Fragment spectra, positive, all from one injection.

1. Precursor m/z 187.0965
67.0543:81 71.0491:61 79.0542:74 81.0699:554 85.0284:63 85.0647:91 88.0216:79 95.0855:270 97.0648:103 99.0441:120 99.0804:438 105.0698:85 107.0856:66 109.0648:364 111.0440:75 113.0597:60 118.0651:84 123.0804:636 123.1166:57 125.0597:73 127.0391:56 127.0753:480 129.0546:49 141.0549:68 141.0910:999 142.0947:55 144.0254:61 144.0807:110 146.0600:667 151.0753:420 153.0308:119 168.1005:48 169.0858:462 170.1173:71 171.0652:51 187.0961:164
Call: Likely formula C9H14O4 ([M+H]+, ion C9H15O4+). Elutes at 0.8 min.
Peak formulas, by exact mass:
- 187.0961 = precursor
- 171.0652 = C8H11O4+ (CH4 lost)
- 169.0858 = C9H13O3+ (H2O lost)
- 151.0753 = C9H11O2+ (2 H2O lost)
- 141.0910 = C8H13O2+ (CH2O2 lost)
- 141.0549 = C7H9O3+ (C2H6O lost)
- 129.0546 = C6H9O3+ (C3H6O lost)
- 127.0753 = C7H11O2+ (C2H4O2 lost)
- 127.0391 = C6H7O3+ (C3H8O lost)
- 125.0597 = C7H9O2+ (C2H6O2 lost)
- 123.0804 = C8H11O+ (CH2O2 + H2O lost)
- 113.0597 = C6H9O2+ (C3H6O2 lost)
- 111.0440 = C6H7O2+ (C3H8O2 lost)
- 109.0648 = C7H9O+ (C2H6O3 lost)
- 107.0856 = C8H11+ (CH4O4 lost)
- 105.0698 = C8H9+ (CH6O4 lost)
- 99.0804 = C6H11O+ (C3H4O3 lost)
- 99.0441 = C5H7O2+ (C4H8O2 lost)
- 97.0648 = C6H9O+ (C3H6O3 lost)
- 95.0855 = C7H11+ (C2H4O4 lost)
- 85.0647 = C5H9O+
- 85.0284 = C4H5O2+
- 81.0699 = C6H9+
- 79.0542 = C6H7+
- 71.0491 = C4H7O+
- 67.0543 = C5H7+

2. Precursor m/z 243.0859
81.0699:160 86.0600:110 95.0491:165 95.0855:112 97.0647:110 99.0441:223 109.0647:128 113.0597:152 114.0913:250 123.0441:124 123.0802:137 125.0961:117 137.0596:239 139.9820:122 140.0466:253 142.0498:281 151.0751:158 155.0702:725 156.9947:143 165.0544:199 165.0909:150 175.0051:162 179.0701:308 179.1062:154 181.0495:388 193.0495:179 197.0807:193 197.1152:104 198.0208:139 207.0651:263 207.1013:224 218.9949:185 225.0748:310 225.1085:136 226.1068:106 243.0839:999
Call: Mass differences fit H2O to 225.0748, 2 H2O to 207.0651, CH2O2 to 197.0807, CH2O2 + H2O to 179.0701. Low-mass fragments fit 155.0702 C8H11O3+, 137.0596 C8H9O2+, 125.0961 C8H13O+, 123.0802 C8H11O+, 123.0441 C7H7O2+, 113.0597 C6H9O2+, 109.0647 C7H9O+, 99.0441 C5H7O2+, 97.0647 C6H9O+, 95.0855 C7H11+, 95.0491 C6H7O+, 86.0600 C4H8NO+, 81.0699 C6H9+. Elutes at 0.8 min.

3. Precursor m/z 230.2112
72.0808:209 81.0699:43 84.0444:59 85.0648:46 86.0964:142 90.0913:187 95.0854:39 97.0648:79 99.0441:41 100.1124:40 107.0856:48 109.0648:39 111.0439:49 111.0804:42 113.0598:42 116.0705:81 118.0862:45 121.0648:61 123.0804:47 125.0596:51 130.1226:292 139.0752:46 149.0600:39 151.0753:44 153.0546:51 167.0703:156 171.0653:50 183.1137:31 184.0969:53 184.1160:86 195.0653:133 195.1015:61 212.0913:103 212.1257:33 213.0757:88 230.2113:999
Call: Likely formula C13H27NO2 ([M+H]+, ion C13H28NO2+). Elutes at 0.9 min.
Peak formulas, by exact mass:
- 230.2113 = precursor
- 130.1226 = C7H16NO+
- 123.0804 = C8H11O+
- 118.0862 = C5H12NO2+
- 116.0705 = C5H10NO2+
- 113.0598 = C6H9O2+
- 111.0804 = C7H11O+
- 109.0648 = C7H9O+
- 107.0856 = C8H11+
- 100.1124 = C6H14N+
- 99.0441 = C5H7O2+
- 97.0648 = C6H9O+
- 95.0854 = C7H11+
- 90.0913 = C4H12NO+
- 86.0964 = C5H12N+
- 85.0648 = C5H9O+
- 84.0444 = C4H6NO+
- 81.0699 = C6H9+
- 72.0808 = C4H10N+

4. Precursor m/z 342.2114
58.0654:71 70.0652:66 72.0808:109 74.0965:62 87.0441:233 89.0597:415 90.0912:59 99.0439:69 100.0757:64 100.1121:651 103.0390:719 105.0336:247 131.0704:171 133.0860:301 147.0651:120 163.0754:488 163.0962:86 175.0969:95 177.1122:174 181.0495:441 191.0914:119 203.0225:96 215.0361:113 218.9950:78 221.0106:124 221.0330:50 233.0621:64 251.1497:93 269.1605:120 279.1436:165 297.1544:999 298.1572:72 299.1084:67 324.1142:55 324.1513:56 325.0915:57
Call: Tentative composition C14H32NO8+. Elutes at 0.7 min.
Peak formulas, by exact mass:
- 297.1544 = C12H25O8+ (C2H7N lost)
- 279.1436 = C12H23O7+ (C2H9NO lost)
- 251.1497 = C11H23O6+ (C3H9NO2 lost)
- 181.0495 = C9H9O4+
- 177.1122 = C8H17O4+
- 175.0969 = C8H15O4+
- 163.0962 = C7H15O4+
- 163.0754 = C10H11O2+
- 147.0651 = C6H11O4+
- 133.0860 = C6H13O3+
- 131.0704 = C6H11O3+
- 105.0336 = C7H5O+
- 103.0390 = C4H7O3+
- 99.0439 = C5H7O2+
- 89.0597 = C4H9O2+
- 87.0441 = C4H7O2+

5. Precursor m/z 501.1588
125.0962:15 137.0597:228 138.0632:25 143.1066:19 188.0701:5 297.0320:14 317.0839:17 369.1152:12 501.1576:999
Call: Tentatively Kelampayoside A, COc1cc(OC2OC(COC3OCC(O)(CO)C3O)C(O)C(O)C2O)cc(OC)c1OC or a related isomer (C20H30O13, [M+Na]+). Elutes at 0.9 min.
Peak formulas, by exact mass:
- 501.1576 = precursor
- 369.1152 = C15H22NaO9+
- 317.0839 = C11H18NaO9+
- 143.1066 = C8H15O2+
- 137.0597 = C8H9O2+
- 125.0962 = C8H13O+
Ranked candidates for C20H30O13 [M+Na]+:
- Kelampayoside A, COc1cc(OC2OC(COC3OCC(O)(CO)C3O)C(O)C(O)C2O)cc(OC)c1OC: 0.10
- COc1cc(OC2OC(COC3OCC(O)C(O)C3O)C(O)C(O)C2O)cc(OC)c1OC: 0.05
- other: 0.85

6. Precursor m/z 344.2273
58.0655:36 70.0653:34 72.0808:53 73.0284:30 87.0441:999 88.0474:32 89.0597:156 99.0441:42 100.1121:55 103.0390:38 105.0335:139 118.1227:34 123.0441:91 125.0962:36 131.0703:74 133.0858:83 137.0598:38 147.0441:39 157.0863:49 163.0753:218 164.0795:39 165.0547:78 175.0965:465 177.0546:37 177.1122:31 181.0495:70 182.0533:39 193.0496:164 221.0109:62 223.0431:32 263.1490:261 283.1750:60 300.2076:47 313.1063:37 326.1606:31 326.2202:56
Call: Likely heptaethylene glycol, OCCOCCOCCOCCOCCOCCOCCO (C14H30O8, [M+NH4]+). Elutes at 0.9 min.
Peak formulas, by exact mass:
- 283.1750 = C12H27O7+ (C2H7NO lost)
- 263.1490 = C12H23O6+ (C2H11NO2 lost)
- 175.0965 = C8H15O4+
- 165.0547 = C9H9O3+
- 163.0753 = C10H11O2+
- 157.0863 = C8H13O3+
- 133.0858 = C6H13O3+
- 131.0703 = C6H11O3+
- 123.0441 = C7H7O2+
- 105.0335 = C7H5O+
- 99.0441 = C5H7O2+
- 89.0597 = C4H9O2+
- 87.0441 = C4H7O2+
Ranked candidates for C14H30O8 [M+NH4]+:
- heptaethylene glycol, OCCOCCOCCOCCOCCOCCOCCO: 0.76
- other: 0.24

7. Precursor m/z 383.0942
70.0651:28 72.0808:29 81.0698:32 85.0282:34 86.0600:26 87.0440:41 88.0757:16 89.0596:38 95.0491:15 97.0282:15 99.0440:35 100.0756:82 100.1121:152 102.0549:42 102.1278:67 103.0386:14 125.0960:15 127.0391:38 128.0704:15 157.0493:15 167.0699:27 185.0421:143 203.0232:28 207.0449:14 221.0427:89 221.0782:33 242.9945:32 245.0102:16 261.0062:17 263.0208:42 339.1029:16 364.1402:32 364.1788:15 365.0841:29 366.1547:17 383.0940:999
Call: Mass differences fit H2O to 365.0841, C6H10O5 to 221.0427. Low-mass fragments fit 157.0493 C7H9O4+, 128.0704 C6H10NO2+, 127.0391 C6H7O3+, 125.0960 C8H13O+, 103.0386 C4H7O3+, 102.1278 C6H16N+, 102.0549 C4H8NO2+, 100.1121 C6H14N+, 100.0756 C5H10NO+, 99.0440 C5H7O2+, 97.0282 C5H5O2+, 95.0491 C6H7O+, 89.0596 C4H9O2+, 88.0757 C4H10NO+, 87.0440 C4H7O2+, 86.0600 C4H8NO+, 85.0282 C4H5O2+, 81.0698 C6H9+, 72.0808 C4H10N+, 70.0651 C4H8N+. Often a marker: 89.0596 (polyethylene glycol unit), 70.0651 (proline immonium); isomers are possible. Elutes at 0.8 min.

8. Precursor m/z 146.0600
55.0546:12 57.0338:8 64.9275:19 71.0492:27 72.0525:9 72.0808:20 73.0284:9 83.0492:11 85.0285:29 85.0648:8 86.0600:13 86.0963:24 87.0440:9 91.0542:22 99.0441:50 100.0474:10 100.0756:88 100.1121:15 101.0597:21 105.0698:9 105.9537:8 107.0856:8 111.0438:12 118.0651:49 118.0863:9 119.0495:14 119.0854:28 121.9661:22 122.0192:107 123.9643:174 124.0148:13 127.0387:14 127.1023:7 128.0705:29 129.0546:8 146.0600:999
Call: Tentative composition C9H8NO+. A better scan would help confirm this. Elutes at 0.8 min.

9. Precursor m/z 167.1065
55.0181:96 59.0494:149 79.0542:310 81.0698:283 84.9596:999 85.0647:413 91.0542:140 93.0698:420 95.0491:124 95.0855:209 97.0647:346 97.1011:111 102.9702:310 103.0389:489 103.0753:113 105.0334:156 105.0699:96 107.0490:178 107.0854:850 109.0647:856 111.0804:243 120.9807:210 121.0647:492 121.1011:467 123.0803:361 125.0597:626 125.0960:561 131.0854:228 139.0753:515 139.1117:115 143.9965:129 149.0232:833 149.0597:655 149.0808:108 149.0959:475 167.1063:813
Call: Composition C10H15O2+; not identified further. Elutes at 0.9 min.
Peak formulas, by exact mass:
- 167.1063 = precursor
- 149.0959 = C10H13O+ (H2O lost)
- 139.1117 = C9H15O+ (CO lost)
- 139.0753 = C8H11O2+ (C2H4 lost)
- 131.0854 = C10H11+ (2 H2O lost)
- 125.0960 = C8H13O+ (C2H2O lost)
- 125.0597 = C7H9O2+ (C3H6 lost)
- 123.0803 = C8H11O+ (C2H4O lost)
- 121.1011 = C9H13+ (CH2O2 lost)
- 121.0647 = C8H9O+ (C2H6O lost)
- 111.0804 = C7H11O+ (C3H4O lost)
- 109.0647 = C7H9O+ (C3H6O lost)
- 107.0854 = C8H11+ (C2H4O2 lost)
- 107.0490 = C7H7O+ (C3H8O lost)
- 105.0699 = C8H9+ (C2H6O2 lost)
- 105.0334 = C7H5O+ (C3H10O lost)
- 103.0753 = C5H11O2+ (C5H4 lost)
- 97.1011 = C7H13+ (C3H2O2 lost)
- 97.0647 = C6H9O+ (C4H6O lost)
- 95.0855 = C7H11+ (C3H4O2 lost)
- 95.0491 = C6H7O+ (C4H8O lost)
- 93.0698 = C7H9+ (C3H6O2 lost)
- 91.0542 = C7H7+ (C3H8O2 lost)
- 85.0647 = C5H9O+ (C5H6O lost)
- 81.0698 = C6H9+ (C4H6O2 lost)
- 79.0542 = C6H7+ (C4H8O2 lost)
- 59.0494 = C3H7O+
- 55.0181 = C3H3O+

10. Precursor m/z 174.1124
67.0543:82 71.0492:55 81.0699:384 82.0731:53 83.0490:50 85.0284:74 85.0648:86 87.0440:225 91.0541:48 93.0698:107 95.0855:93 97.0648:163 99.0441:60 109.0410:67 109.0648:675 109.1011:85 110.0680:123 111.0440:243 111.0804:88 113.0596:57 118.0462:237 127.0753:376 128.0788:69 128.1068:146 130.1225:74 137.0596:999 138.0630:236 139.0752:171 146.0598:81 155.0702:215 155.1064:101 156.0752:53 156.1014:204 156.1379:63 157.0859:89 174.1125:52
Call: Composition C8H16NO3+; not identified further. Elutes at 0.9 min.
Peak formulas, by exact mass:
- 174.1125 = precursor
- 157.0859 = C8H13O3+ (NH3 lost)
- 156.1014 = C8H14NO2+ (H2O lost)
- 139.0752 = C8H11O2+ (H2O + NH3 lost)
- 127.0753 = C7H11O2+ (CH5NO lost)
- 113.0596 = C6H9O2+ (C2H7NO lost)
- 111.0804 = C7H11O+ (CH5NO2 lost)
- 111.0440 = C6H7O2+ (C2H9NO lost)
- 109.0648 = C7H9O+ (CH7NO2 lost)
- 99.0441 = C5H7O2+ (C3H9NO lost)
- 97.0648 = C6H9O+ (C2H7NO2 lost)
- 95.0855 = C7H11+ (CH5NO3 lost)
- 93.0698 = C7H9+ (CH7NO3 lost)
- 91.0541 = C7H7+ (CH9NO3 lost)
- 87.0440 = C4H7O2+ (C4H9NO lost)
- 85.0648 = C5H9O+ (C3H7NO2 lost)
- 85.0284 = C4H5O2+ (C4H11NO lost)
- 83.0490 = C5H7O+ (C3H9NO2 lost)
- 81.0699 = C6H9+ (C2H7NO3 lost)
- 71.0492 = C4H7O+
- 67.0543 = C5H7+

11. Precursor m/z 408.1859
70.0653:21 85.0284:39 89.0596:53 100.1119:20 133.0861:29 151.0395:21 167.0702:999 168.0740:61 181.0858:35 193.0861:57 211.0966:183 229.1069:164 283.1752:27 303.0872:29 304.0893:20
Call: Tentatively COc1cc(CC(O)CO)cc(OC)c1OC1OC(CO)C(O)C(O)C1O or a related isomer (C17H26O10, [M+NH4]+). Elutes at 0.8 min.
Peak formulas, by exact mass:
- 229.1069 = C11H17O5+
- 211.0966 = C11H15O4+
- 193.0861 = C11H13O3+
- 167.0702 = C9H11O3+
- 89.0596 = C4H9O2+
Ranked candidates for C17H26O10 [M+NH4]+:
- COc1cc(CC(O)CO)cc(OC)c1OC1OC(CO)C(O)C(O)C1O: 0.52
- Todatriol glucoside, COc1cc(CC(O)COC2OC(CO)C(O)C(O)C2O)cc(O)c1OC: 0.10
- COc1cc(CC(O)COC2OC(CO)C(O)C(O)C2O)cc(OC)c1O: 0.06
- other: 0.32

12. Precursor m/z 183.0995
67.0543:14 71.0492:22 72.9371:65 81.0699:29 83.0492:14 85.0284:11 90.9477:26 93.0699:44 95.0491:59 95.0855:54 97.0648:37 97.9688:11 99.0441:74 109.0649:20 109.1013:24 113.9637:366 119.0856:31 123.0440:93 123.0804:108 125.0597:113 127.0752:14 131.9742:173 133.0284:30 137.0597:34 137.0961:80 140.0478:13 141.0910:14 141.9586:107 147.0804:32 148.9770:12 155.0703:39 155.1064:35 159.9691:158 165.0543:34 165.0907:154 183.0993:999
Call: Tentative composition C6H11N6O+. A better scan would help confirm this. Elutes at 0.8 min.

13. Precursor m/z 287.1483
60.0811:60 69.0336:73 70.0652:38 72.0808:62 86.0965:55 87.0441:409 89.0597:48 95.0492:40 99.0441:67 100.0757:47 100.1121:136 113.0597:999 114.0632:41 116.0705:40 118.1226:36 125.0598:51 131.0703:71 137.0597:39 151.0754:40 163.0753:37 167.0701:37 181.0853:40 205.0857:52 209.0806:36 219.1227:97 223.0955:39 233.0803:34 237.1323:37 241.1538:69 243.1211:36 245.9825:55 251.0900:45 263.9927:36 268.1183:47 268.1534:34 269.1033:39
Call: Likely formula C14H22O6 ([M+H]+, ion C14H23O6+). A better scan would help confirm this. Elutes at 0.7 min.
Peak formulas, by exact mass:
- 219.1227 = C10H19O5+ (C4H4O lost)
- 205.0857 = C12H13O3+ (C2H10O3 lost)
- 151.0754 = C9H11O2+
- 131.0703 = C6H11O3+
- 125.0598 = C7H9O2+
- 113.0597 = C6H9O2+
- 99.0441 = C5H7O2+
- 95.0492 = C6H7O+
- 89.0597 = C4H9O2+
- 87.0441 = C4H7O2+
- 69.0336 = C4H5O+
Ranked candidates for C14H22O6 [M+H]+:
- C=C(C)C(=O)OCCOCCOCCOC(=O)C(=C)C: 0.33
- other: 0.67

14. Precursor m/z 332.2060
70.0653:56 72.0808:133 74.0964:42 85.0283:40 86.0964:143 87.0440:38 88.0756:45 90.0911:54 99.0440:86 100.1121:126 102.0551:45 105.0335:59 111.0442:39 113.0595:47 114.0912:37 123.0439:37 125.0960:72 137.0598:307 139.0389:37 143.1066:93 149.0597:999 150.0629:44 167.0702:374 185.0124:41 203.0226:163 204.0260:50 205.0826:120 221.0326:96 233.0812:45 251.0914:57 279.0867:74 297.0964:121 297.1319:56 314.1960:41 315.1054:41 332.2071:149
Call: Tentative composition C16H30NO6+. Elutes at 0.8 min.
Peak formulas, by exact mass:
- 332.2071 = precursor
- 314.1960 = C16H28NO5+ (H2O lost)
- 167.0702 = C9H11O3+
- 149.0597 = C9H9O2+
- 143.1066 = C8H15O2+
- 137.0598 = C8H9O2+
- 125.0960 = C8H13O+
- 113.0595 = C6H9O2+
- 105.0335 = C7H5O+
- 99.0440 = C5H7O2+
- 85.0283 = C4H5O2+

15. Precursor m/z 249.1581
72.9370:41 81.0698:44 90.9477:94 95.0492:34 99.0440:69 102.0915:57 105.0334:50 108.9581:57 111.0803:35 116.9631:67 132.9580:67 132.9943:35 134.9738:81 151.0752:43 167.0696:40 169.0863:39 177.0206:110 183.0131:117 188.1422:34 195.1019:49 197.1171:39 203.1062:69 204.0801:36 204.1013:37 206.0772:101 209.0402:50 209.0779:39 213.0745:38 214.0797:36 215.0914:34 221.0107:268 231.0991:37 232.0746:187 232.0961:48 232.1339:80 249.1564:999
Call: Tentative composition C12H22N2NaO2+. Another ion of the same compound would help confirm this. Elutes at 0.8 min.

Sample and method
Source given for the study: built environment
Mass spectrometer: Q Exactive
Preparation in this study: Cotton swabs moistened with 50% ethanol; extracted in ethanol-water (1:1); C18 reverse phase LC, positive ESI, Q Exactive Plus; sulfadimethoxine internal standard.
Setting: teaching building
Extract: 50% ethanol
Surface location: Male Statue
Material: wood surface swab
Method: C18 positive ESI Q Exactive Plus
Study: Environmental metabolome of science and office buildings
